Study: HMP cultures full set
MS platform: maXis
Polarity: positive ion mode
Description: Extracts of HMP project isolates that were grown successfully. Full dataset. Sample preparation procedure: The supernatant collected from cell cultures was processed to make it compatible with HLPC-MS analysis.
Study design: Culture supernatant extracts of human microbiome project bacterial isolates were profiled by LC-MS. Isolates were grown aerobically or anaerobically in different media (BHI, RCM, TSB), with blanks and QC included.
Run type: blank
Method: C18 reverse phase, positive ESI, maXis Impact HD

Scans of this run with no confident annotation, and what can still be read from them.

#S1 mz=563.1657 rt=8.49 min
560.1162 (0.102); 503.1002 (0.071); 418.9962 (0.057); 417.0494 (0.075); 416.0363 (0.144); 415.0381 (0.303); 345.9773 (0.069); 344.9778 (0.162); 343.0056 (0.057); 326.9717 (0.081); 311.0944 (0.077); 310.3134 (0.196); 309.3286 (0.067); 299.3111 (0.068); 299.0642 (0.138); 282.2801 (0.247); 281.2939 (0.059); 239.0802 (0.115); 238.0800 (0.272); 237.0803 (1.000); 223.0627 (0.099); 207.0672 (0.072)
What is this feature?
Reads as siloxane background ion. This scan alone may not settle the call.

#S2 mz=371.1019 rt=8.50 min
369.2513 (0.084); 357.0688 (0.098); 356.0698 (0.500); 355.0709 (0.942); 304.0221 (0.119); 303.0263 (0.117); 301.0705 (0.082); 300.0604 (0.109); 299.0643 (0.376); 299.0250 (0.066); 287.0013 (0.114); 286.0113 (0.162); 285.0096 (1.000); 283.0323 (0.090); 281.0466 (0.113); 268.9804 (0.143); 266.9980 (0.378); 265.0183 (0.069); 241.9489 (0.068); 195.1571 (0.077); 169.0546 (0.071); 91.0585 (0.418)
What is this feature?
Reads as siloxane background ion.

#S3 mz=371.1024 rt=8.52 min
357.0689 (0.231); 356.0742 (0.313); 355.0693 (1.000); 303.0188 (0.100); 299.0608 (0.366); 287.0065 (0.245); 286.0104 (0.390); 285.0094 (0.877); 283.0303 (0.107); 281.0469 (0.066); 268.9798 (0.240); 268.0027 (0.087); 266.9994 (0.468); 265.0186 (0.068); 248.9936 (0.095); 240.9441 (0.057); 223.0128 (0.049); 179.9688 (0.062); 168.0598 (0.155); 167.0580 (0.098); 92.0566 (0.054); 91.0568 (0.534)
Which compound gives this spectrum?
Reads as siloxane background ion.

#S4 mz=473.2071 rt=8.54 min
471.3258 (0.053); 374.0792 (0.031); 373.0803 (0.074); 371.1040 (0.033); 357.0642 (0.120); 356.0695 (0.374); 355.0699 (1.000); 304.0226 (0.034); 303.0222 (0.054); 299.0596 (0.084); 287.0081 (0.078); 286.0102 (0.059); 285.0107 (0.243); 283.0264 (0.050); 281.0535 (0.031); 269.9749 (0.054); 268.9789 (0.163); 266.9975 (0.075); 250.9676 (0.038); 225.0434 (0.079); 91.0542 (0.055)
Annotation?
Reads as siloxane background ion.

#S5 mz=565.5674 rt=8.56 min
565.5649 (0.869) = C36H73N2O2+ precursor; 491.0406 (0.036); 418.9885 (0.034); 417.0284 (0.062); 415.0422 (0.045); 344.9782 (0.046); 341.0583 (0.037); 328.3409 (0.077); 327.3383 (0.317) = C20H43N2O+; 311.3125 (0.236); 310.3110 (1.000) = C20H40NO+; 309.3261 (0.291) = C20H41N2+; 300.3079 (0.056); 299.3061 (0.282) = C18H39N2O+; 283.2851 (0.341); 283.0343 (0.039); 282.2794 (0.887) = C18H36NO+; 281.2961 (0.265) = C18H37N2+; 248.2415 (0.032); 237.1220 (0.042); 167.0561 (0.061); 81.0682 (0.033)
Identity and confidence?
[M+H]+ of C36H72N2O2; probably N-[2-(hexadecanoylamino)ethyl]octadecanamide, CCCCCCCCCCCCCCCCCC(=O)NCCNC(=O)CCCCCCCCCCCCCCC or a near isomer.
Ranked candidates for C36H72N2O2 [M+H]+: N-[2-(hexadecanoylamino)ethyl]octadecanamide, CCCCCCCCCCCCCCCCCC(=O)NCCNC(=O)CCCCCCCCCCCCCCC: 72%; not listed: 28%

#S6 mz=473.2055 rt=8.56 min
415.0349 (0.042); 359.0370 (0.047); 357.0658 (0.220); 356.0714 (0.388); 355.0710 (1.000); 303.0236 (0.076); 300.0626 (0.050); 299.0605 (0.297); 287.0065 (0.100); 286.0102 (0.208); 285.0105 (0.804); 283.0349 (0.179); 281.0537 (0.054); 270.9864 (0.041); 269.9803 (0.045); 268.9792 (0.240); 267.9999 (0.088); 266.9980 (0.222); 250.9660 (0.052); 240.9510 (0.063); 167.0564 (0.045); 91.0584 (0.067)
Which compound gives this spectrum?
Reads as siloxane background ion.

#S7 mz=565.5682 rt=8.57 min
565.5674 (1.000) = C36H73N2O2+ precursor; 475.0053 (0.028); 420.0082 (0.035); 418.9883 (0.051); 415.0440 (0.044); 344.9804 (0.040); 328.3406 (0.066); 327.3366 (0.379) = C20H43N2O+; 311.3143 (0.191); 310.3123 (0.723); 309.3267 (0.256) = C20H41N2+; 300.3092 (0.072); 299.3051 (0.368) = C18H39N2O+; 283.2835 (0.170); 282.2804 (0.917) = C18H36NO+; 281.2969 (0.227); 167.0545 (0.028)
Best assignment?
Best ion formula, uncertain: C36H73N2O2+. This spectrum alone may not be enough to confirm it.
Ranked candidates for C36H72N2O2 [M+H]+: N-[2-(hexadecanoylamino)ethyl]octadecanamide, CCCCCCCCCCCCCCCCCC(=O)NCCNC(=O)CCCCCCCCCCCCCCC: 10%; CCCCCCCCCCCCCCCC(=O)NCCN(CC)C(=O)CCCCCCCCCCCCCCC (in silico): 4%; not listed: 86%

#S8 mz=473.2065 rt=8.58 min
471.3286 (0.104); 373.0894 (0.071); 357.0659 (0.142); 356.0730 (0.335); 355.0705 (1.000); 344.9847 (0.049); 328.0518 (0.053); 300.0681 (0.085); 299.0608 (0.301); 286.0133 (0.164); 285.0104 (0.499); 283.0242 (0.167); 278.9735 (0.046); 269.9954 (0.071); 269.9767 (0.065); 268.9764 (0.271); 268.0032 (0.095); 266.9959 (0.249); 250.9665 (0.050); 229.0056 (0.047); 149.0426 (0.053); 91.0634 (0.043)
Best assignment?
Reads as siloxane background ion.

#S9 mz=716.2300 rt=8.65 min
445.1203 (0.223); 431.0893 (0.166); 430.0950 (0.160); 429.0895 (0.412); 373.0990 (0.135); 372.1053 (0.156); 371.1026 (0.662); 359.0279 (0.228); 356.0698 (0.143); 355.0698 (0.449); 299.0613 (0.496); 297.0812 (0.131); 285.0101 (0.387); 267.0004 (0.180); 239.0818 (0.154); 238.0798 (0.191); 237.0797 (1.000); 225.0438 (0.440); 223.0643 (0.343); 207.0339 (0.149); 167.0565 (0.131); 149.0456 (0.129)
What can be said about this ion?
Reads as siloxane background ion.

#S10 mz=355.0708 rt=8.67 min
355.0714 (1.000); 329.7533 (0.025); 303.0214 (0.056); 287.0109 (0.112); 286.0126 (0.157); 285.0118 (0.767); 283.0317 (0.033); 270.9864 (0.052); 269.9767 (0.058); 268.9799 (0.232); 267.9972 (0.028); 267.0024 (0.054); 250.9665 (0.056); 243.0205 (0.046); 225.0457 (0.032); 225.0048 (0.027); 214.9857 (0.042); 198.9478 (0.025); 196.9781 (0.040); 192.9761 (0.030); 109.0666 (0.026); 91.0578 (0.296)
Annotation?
Reads as siloxane background ion.

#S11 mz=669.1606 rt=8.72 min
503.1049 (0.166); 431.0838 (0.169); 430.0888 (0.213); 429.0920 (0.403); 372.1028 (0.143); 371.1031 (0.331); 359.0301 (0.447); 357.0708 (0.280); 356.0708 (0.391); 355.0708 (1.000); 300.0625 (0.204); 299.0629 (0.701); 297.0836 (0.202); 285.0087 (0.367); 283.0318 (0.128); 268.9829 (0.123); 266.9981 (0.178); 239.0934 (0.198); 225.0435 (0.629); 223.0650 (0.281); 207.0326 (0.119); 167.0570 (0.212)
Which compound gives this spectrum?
Reads as siloxane background ion.

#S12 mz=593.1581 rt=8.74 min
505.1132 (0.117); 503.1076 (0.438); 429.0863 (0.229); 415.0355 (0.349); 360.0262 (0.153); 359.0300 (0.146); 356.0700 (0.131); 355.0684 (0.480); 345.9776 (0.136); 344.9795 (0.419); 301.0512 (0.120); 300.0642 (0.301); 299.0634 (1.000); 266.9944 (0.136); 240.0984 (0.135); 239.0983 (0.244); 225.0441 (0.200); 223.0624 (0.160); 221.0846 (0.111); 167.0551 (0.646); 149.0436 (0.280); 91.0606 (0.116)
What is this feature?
Reads as siloxane background ion. This scan alone may not settle the call.

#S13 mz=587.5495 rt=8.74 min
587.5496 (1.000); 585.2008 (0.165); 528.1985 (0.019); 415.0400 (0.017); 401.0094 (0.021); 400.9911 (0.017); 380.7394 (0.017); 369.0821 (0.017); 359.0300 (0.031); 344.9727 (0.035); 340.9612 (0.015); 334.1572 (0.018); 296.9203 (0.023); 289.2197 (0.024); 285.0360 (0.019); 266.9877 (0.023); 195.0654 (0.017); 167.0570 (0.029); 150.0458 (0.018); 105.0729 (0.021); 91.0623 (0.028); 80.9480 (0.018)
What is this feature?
Ion formula C36H72N2NaO2+; adduct and structure open. Another ion of the same compound would help confirm this.

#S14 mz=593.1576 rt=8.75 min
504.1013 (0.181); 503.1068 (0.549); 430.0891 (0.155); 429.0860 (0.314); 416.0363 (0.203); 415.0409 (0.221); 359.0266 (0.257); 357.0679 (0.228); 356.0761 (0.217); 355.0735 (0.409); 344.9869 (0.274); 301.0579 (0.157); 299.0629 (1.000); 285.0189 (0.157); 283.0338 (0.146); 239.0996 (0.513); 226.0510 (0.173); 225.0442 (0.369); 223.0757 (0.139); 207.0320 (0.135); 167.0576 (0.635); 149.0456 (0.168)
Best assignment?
Reads as siloxane background ion. This scan alone may not settle the call.

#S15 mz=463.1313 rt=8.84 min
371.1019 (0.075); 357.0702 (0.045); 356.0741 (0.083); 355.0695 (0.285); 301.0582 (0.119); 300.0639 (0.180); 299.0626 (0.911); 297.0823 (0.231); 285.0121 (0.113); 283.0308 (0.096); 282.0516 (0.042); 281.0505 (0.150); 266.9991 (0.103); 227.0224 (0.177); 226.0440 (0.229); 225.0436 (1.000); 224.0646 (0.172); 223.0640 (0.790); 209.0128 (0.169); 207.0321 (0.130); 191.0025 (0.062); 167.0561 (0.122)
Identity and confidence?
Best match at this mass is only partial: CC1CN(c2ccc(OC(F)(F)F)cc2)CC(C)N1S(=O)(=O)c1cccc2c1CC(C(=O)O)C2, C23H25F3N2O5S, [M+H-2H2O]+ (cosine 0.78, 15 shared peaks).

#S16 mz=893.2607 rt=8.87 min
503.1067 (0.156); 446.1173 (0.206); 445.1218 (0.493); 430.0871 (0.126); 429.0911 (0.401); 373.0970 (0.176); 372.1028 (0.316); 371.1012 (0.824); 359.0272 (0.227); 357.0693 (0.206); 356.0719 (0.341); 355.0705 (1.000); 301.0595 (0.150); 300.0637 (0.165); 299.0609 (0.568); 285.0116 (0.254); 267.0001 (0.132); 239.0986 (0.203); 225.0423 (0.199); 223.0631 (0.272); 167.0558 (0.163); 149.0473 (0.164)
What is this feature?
Reads as siloxane background ion. This scan alone may not settle the call.

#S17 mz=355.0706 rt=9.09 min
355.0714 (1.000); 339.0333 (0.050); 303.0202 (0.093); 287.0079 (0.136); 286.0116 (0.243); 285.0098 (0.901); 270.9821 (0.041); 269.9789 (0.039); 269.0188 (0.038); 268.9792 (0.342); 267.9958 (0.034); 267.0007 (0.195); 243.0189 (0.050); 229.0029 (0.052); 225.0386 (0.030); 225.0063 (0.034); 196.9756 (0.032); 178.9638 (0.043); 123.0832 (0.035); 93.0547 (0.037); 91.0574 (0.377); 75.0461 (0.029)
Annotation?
Reads as siloxane background ion.

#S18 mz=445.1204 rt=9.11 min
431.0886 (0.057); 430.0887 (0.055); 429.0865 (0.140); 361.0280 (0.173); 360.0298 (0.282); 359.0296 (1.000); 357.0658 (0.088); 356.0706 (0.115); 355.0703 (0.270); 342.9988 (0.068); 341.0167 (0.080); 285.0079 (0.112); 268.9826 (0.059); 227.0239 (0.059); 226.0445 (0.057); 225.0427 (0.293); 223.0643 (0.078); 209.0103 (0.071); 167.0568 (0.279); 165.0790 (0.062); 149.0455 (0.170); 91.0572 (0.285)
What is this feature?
Reads as siloxane background ion.

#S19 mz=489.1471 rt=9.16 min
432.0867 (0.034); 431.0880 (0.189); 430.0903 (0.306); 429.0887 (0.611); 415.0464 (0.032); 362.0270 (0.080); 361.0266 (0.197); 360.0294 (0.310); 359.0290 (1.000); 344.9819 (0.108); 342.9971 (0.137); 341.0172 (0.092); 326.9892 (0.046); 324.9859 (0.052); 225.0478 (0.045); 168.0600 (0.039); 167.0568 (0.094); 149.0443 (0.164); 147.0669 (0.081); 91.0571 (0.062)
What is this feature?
Reads as siloxane background ion.

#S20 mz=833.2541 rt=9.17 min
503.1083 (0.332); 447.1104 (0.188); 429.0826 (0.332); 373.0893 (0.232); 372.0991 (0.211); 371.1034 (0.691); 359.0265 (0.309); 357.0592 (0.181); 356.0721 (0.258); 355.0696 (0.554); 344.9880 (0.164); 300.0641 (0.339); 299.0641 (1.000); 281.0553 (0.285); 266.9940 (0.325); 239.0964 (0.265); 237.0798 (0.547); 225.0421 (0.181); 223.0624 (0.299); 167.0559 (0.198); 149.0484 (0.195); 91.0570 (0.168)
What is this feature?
Reads as siloxane background ion. This scan alone may not settle the call.

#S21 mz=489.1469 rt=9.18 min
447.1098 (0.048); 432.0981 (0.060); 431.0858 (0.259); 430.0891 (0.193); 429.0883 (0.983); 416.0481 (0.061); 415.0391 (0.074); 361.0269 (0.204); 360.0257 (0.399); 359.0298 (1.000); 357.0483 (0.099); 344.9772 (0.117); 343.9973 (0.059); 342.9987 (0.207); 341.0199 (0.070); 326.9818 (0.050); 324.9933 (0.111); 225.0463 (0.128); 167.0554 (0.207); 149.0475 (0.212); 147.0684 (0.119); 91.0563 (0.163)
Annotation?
Reads as siloxane background ion.

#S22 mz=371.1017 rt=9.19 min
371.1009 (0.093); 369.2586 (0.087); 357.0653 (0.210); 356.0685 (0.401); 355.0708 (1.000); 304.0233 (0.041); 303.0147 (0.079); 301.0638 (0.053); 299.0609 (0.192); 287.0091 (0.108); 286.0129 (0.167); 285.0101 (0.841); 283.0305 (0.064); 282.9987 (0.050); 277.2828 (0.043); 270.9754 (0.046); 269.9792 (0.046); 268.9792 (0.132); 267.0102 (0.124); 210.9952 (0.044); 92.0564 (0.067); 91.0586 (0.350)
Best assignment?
Reads as siloxane background ion.
